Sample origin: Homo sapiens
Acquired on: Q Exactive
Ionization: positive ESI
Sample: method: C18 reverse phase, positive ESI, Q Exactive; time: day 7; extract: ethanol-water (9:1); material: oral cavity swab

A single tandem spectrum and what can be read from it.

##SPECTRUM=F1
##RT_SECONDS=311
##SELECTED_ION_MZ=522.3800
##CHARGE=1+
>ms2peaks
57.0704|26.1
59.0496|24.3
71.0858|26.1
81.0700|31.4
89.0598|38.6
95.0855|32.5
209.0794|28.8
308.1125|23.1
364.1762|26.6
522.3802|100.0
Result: By mass alone: 95.0855 C7H11+, 89.0598 C4H9O2+, 81.0700 C6H9+, 71.0858 C5H11+, 59.0496 C3H7O+, 57.0704 C4H9+. Possible markers: 89.0598 (polyethylene glycol unit). Formula candidates: C30H52NO6+, score 0.20. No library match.
